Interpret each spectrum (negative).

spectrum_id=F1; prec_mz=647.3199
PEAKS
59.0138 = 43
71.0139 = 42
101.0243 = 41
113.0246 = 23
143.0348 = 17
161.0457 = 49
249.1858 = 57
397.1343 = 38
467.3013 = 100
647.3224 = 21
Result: Fragments with one fitting formula: 113.0246 C5H5O3-, 101.0243 C4H5O3-, 71.0139 C3H3O2-, 59.0138 C2H3O2-. Often a marker: 113.0246 (hexuronic acid or hexose fragment); isomers are possible. CE 27.5.

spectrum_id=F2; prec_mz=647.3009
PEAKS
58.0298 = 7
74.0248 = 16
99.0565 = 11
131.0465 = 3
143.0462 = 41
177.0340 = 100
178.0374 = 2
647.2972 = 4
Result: Formula candidates: C33H47N2O9S- (96% of fragment height). Fragments with one fitting formula: 143.0462 C5H7N2O3-, 99.0565 C4H7N2O-, 74.0248 C2H4NO2-, 58.0298 C2H4NO-. Often a marker: 74.0248 (glycinate); isomers are possible. CE 27.5.

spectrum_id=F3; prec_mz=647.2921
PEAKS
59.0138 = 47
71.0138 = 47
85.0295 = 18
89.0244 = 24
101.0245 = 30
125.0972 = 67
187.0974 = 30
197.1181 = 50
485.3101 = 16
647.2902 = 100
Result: Fragments with one fitting formula: 125.0972 C8H13O-, 101.0245 C4H5O3-, 89.0244 C3H5O3-, 85.0295 C4H5O2-, 71.0138 C3H3O2-, 59.0138 C2H3O2-. Often a marker: 89.0244 (lactate); isomers are possible. CE 27.5.

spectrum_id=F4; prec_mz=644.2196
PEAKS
117.0347 = 26 "C8H5O-"
119.0502 = 59 "C8H7O-"
145.0295 = 77 "C9H5O2-"
161.0607 = 17 "C10H9O2-"
163.0400 = 100 "C9H7O3-"
205.0504 = 35 "C11H9O4-"
229.0506 = 17 "C13H9O4-"
307.0821 = 22
427.1242 = 38
487.1447 = 14
Result: Likely formula C28H39NO16 ([M-H]-, ion C28H38NO16-). Confidence 0.72. CE 27.5.

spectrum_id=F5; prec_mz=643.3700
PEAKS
59.0138 = 29 "C2H3O2-"
61.9883 = 13
71.0139 = 9 "C3H3O2-"
95.0502 = 6 "C6H7O-"
115.0401 = 77 "C5H7O3-"
137.0972 = 17 "C9H13O-"
145.0507 = 16 "C6H9O4-"
253.1443 = 12 "C14H21O4-"
271.1549 = 100
272.1588 = 6
Result: Tentative composition C33H55O12-. Confidence 0.77. CE 27.5.

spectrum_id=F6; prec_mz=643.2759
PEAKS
67.0189 = 15 "C4H3O-"
87.0088 = 14 "C3H3O3-"
93.0346 = 100 "C6H5O-"
111.0452 = 12 "C6H7O2-"
134.0374 = 15 "C8H6O2-•"
135.0454 = 26 "C8H7O2-"
173.0455 = 95 "C7H9O5-"
191.0561 = 29 "C7H11O6-"
291.1962 = 15
643.2753 = 54 "C34H43O12- precursor"
Result: Tentative composition C34H43O12-. Confidence 0.81. CE 27.5.

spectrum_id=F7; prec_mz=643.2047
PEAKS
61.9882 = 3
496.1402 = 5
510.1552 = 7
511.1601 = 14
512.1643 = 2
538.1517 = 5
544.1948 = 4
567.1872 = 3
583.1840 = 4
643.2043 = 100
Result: Mass differences fit C2H4O2 to 583.1840. CE 27.5.

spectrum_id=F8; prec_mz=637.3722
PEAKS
78.9590 = 26 "O3P-"
152.9957 = 21 "C3H6O5P-"
171.0061 = 4 "C3H8O6P-"
171.1027 = 94 "C9H15O3-"
172.1060 = 4
255.2330 = 100 "C16H31O2-"
256.2361 = 8
307.0954 = 4
381.1318 = 3
637.3726 = 50 "C31H58O11P- precursor"
Result: Tentative composition C31H58O11P-. CE 27.5.

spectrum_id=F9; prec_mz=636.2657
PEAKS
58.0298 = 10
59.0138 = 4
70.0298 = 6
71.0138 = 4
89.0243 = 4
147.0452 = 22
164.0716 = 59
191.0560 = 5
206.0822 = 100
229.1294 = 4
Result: Fragments with one fitting formula: 70.0298 C3H4NO-, 58.0298 C2H4NO-. CE 27.5.

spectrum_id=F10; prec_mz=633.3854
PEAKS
59.0138 = 78 "C2H3O2-"
71.0138 = 60 "C3H3O2-"
85.0295 = 16 "C4H5O2-"
89.0244 = 69 "C3H5O3-"
101.0244 = 42 "C4H5O3-"
113.0245 = 26 "C5H5O3-"
119.0350 = 38 "C4H7O4-"
161.0449 = 6
179.0560 = 12 "C6H11O6-"
633.3854 = 100 "C32H57O12- precursor"
Result: Likely formula C32H58O12 ([M-H]-, ion C32H57O12-). Confidence 0.89. CE 27.5.

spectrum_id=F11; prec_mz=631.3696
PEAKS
59.0138 = 23 "C2H3O2-"
71.0138 = 35 "C3H3O2-"
73.0294 = 11 "C3H5O2-"
83.0139 = 7 "C4H3O2-"
85.0295 = 20 "C4H5O2-"
89.0245 = 7 "C3H5O3-"
101.0245 = 23 "C4H5O3-"
113.0245 = 13 "C5H5O3-"
469.3168 = 23
631.3693 = 100 "C32H55O12- precursor"
Result: Likely formula C32H56O12 ([M-H]-, ion C32H55O12-). Confidence 0.83. CE 27.5.

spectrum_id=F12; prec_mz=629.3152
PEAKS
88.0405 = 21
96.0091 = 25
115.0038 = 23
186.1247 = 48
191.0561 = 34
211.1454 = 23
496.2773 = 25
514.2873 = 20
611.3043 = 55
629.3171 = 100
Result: Fragments with one fitting formula: 115.0038 C4H3O4-, 96.0091 C4H2NO2-, 88.0405 C3H6NO2-. CE 27.5.

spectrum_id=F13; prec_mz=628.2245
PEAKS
117.0346 = 31 "C8H5O-"
119.0502 = 53 "C8H7O-"
145.0295 = 100 "C9H5O2-"
161.0608 = 13 "C10H9O2-"
163.0401 = 90 "C9H7O3-"
205.0505 = 27 "C11H9O4-"
229.0506 = 15 "C13H9O4-"
307.0822 = 15 "C15H15O7-"
427.1242 = 31
487.1448 = 14
Result: Tentative composition C28H38NO15-. Confidence 0.61. CE 27.5.

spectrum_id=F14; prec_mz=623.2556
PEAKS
59.0138 = 16 "C2H3O2-"
71.0138 = 16 "C3H3O2-"
85.0295 = 12 "C4H5O2-"
99.0088 = 12 "C4H3O3-"
101.0244 = 8 "C4H5O3-"
113.0245 = 11 "C5H5O3-"
207.1025 = 24 "C12H15O3-"
225.1132 = 40 "C12H17O4-"
243.1236 = 16 "C12H19O5-"
623.2551 = 100 "C27H43O16- precursor"
Result: Tentative composition C27H43O16-. Confidence 0.81. CE 27.5.

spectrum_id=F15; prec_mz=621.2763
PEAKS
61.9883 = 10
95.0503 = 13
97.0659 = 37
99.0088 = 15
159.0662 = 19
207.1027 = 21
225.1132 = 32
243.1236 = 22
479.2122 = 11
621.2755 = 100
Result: Formula candidates: C33H41N4O6S- (100% of fragment height). Fragments with one fitting formula: 99.0088 C4H3O3-, 97.0659 C6H9O-, 95.0503 C6H7O-. CE 27.5.

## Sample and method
Study organism: Lycium chinense
MS platform: Q Exactive
Project: Reference metabolome of Lycium chinense, several tissues, redundant spectra removed
